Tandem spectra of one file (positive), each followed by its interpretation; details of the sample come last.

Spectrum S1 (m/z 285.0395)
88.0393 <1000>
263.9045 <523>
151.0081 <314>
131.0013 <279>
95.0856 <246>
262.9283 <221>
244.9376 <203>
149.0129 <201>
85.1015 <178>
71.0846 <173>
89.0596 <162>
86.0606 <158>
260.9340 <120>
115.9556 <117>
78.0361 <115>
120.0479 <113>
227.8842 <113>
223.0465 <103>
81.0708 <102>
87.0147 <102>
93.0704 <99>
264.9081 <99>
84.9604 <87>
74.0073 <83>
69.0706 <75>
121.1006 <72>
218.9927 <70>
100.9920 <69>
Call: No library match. No confident formula. By mass alone: 89.0596 C4H9O2+, 88.0393 C3H6NO2+, 86.0606 C4H8NO+, 69.0706 C5H9+. Elutes at 3.9 min.

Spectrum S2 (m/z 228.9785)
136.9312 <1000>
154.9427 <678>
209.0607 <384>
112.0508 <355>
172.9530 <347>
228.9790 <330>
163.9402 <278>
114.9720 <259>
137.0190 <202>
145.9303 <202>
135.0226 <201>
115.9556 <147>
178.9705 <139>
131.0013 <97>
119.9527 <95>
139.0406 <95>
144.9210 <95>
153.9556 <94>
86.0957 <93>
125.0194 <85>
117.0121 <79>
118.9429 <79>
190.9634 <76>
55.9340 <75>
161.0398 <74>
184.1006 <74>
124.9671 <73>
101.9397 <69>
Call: Likely inorganic or metal-containing ion. Elutes at 2.5 min.

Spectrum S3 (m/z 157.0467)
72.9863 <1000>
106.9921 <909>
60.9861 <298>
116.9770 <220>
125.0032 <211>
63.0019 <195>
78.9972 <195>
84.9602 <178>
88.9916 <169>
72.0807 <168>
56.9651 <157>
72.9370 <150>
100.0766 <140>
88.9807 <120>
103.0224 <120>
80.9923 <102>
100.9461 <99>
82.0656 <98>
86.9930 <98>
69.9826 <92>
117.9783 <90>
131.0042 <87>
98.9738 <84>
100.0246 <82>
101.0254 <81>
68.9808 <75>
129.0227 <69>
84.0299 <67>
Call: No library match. No confident formula. Elutes at 2.8 min.

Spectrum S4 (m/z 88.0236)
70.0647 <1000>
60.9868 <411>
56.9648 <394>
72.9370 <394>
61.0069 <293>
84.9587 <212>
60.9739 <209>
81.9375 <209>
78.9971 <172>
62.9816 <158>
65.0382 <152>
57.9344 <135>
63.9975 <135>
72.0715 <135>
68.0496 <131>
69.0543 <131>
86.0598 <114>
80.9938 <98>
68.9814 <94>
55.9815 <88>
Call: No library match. No confident formula. Elutes at 3.8 min.

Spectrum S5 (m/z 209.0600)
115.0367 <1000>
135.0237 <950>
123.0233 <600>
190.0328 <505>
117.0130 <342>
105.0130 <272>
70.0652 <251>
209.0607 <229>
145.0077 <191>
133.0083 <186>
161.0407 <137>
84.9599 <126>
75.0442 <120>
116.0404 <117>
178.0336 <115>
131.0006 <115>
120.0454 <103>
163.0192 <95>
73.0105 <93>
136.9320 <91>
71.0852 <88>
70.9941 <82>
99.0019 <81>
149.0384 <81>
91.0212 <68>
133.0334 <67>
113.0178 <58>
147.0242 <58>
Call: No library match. No confident formula. By mass alone: 75.0442 C3H7O2+, 71.0852 C5H11+, 70.0652 C4H8N+. Elutes at 2.6 min.

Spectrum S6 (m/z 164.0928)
164.0935 <1000> precursor
84.9599 <344>
121.0510 <178> C5H5N4+
149.0704 <117> C6H7N5+•
120.0435 <115> C5H4N4+•
123.0666 <81> C5H7N4+
162.0784 <54>
94.0394 <52> C4H4N3+
122.0574 <48>
119.0349 <46> C5H3N4+
149.0455 <41>
123.0916 <34>
71.0603 <32> C3H7N2+
102.9712 <27>
148.0385 <27>
148.0623 <25> C6H6N5+
135.0661 <23> C6H7N4+
82.0394 <21> C3H4N3+
119.0605 <19>
108.0440 <18>
137.0833 <16> C6H9N4+
125.9855 <15>
88.0396 <15>
106.0650 <14>
108.0572 <13>
79.0549 <13>
108.0686 <12>
96.0558 <11>
Call: The ion is C7H10N5+. Elutes at 3.6 min.

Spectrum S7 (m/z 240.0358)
134.0273 <1000> C4H8NO2S+
88.0394 <431> C3H6NO2+
88.0212 <342> C3H6NS+
78.9665 <161> CH3S2+
103.9818 <112>
83.9760 <107>
135.0318 <107>
84.9611 <106>
199.9975 <103>
71.0864 <99> C5H11+
85.0998 <99>
136.9747 <97>
83.0865 <78> C6H11+
105.0347 <77>
86.9905 <76> C3H3OS+
94.9623 <71> CH3OS2+
236.9498 <71>
95.0849 <65> C7H11+
58.9601 <62>
195.9427 <57>
234.8612 <55>
194.9098 <54>
178.0336 <53>
194.9655 <50>
123.0476 <48> C4H11O2S+
83.0501 <47> C5H7O+
137.9887 <47>
237.9511 <47>
Call: Ion formula probably C7H14NO4S2+. Class: Carboxylic acids and derivatives. Elutes at 4.0 min.

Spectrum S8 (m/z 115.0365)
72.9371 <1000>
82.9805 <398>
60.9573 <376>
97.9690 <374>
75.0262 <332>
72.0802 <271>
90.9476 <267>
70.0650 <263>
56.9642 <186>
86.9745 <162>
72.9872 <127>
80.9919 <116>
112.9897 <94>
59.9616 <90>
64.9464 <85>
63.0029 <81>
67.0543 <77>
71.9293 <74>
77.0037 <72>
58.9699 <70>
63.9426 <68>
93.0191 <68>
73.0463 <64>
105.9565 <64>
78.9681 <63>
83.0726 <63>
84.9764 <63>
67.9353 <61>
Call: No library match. No confident formula. Elutes at 2.6 min.

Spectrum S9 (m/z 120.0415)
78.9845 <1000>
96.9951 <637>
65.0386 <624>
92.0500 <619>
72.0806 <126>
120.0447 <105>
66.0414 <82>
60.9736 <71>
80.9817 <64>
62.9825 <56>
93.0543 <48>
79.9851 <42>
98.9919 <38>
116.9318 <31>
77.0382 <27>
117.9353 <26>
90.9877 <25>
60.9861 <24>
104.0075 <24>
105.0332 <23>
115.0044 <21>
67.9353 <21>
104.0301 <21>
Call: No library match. No confident formula. By mass alone: 65.0386 C5H5+. Elutes at 3.4 min.

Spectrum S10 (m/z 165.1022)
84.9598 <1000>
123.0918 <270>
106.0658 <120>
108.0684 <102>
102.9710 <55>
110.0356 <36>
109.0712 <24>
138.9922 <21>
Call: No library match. No confident formula. Neutral losses: C2H2O to 123.0918. By mass alone: 123.0918 C7H11N2+, 106.0658 C7H8N+. Elutes at 4.2 min.

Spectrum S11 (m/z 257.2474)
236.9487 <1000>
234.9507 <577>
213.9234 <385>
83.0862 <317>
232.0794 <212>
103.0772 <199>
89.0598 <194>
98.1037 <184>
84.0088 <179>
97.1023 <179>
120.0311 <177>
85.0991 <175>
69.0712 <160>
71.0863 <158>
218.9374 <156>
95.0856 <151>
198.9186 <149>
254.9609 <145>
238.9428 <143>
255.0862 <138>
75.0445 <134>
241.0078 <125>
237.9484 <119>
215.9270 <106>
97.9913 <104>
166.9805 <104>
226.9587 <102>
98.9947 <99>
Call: Ion formula probably C16H33O2+. Much of the strong signal is not assigned to this ion. Elutes at 3.5 min.

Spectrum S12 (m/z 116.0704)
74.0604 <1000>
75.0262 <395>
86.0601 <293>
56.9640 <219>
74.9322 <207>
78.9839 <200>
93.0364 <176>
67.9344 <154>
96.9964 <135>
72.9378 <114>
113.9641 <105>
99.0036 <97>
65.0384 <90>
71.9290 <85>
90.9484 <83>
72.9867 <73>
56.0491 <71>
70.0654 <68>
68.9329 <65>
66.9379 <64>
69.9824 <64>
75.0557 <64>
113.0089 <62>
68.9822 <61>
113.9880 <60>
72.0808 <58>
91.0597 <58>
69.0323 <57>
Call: C5H10NO2+; most likely C5H9NO2 as [M+H]+. No structure assigned. Much of the strong signal is not assigned to this ion. Elutes at 4.2 min.

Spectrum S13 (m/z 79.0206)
63.9976 <1000>
79.0210 <293> precursor
61.0108 <124> C2H5S+
65.9933 <122>
56.9646 <77>
62.9896 <62> CH3OS+
62.0181 <42>
72.9375 <33>
65.9641 <23>
64.9859 <22>
Call: [M+H]+ of C2H6OS, probably Dimethyl sulfoxide, C[S+](C)[O-]. Elutes at 2.7 min.
Structure candidates for C2H6OS [M+H]+, most likely first: Dimethyl sulfoxide, C[S+](C)[O-] (76%); none of these (24%)

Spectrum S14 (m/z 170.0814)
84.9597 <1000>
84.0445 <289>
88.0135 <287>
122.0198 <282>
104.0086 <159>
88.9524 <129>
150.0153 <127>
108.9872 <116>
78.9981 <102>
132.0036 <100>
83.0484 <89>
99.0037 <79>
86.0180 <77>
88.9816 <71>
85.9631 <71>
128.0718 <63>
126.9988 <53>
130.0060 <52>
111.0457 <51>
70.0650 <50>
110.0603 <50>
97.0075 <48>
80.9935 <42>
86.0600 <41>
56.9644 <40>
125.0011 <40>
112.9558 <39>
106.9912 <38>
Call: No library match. No confident formula. By mass alone: 110.0603 C6H8NO+, 84.0445 C4H6NO+, 70.0650 C4H8N+. Elutes at 4.1 min.

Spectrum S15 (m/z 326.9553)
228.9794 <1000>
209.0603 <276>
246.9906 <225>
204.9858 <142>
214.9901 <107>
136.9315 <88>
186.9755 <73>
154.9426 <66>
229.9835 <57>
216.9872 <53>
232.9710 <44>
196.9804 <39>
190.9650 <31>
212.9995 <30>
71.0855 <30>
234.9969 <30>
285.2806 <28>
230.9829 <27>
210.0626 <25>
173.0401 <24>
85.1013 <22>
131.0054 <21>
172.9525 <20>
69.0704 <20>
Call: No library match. No confident formula. Neutral losses: HPO3 to 246.9906, H3PO4 to 228.9794. Elutes at 2.5 min.

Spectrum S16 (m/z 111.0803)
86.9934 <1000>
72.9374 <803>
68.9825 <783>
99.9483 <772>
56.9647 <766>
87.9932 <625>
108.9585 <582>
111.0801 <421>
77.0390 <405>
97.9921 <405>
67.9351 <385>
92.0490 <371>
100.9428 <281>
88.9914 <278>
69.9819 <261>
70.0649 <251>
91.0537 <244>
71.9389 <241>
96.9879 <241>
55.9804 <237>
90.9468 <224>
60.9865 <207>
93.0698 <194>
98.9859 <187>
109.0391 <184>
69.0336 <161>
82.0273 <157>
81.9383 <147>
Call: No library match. No confident formula. Neutral losses: H2O to 93.0698, C3H6 to 69.0336. By mass alone: 93.0698 C7H9+, 70.0649 C4H8N+, 69.0336 C4H5O+. Elutes at 4.1 min.

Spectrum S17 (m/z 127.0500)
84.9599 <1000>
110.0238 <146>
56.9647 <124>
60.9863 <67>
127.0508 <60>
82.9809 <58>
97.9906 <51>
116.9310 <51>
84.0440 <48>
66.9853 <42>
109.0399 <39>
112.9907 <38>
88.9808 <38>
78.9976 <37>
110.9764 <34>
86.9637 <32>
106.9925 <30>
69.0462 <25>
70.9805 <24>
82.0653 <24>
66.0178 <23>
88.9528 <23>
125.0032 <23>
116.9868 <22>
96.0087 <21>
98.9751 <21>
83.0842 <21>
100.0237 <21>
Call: C5H7N2O2+; most likely C5H6N2O2 as [M+H]+. No structure assigned. Much of the strong signal is not assigned to this ion. Elutes at 3.7 min.

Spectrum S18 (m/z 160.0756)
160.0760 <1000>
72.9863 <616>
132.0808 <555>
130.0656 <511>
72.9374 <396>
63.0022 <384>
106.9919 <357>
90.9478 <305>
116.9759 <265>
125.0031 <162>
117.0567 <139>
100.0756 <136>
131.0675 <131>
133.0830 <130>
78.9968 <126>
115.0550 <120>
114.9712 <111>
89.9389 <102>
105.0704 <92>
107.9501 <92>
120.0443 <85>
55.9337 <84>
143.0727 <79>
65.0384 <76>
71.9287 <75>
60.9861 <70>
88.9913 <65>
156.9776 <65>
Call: Ion formula probably C10H10NO+. Much of the strong signal is not assigned to this ion. Elutes at 3.7 min.

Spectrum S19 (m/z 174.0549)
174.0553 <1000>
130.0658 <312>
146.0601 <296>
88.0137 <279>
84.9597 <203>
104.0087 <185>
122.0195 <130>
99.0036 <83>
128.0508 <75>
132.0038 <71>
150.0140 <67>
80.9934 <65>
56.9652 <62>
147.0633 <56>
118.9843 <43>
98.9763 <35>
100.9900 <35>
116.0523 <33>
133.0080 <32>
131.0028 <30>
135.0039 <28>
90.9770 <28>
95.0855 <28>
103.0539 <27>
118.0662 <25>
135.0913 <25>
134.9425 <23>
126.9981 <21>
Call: C10H8NO2+; most likely C10H7NO2 as [M+H]+. No structure assigned. Elutes at 3.6 min.

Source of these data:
Species: Pseudomonas protegens
Mass spectrometer: maXis
Preparation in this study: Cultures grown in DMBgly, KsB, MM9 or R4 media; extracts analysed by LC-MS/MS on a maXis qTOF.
Sample: medium: DMBgly; strain: Pf5
Data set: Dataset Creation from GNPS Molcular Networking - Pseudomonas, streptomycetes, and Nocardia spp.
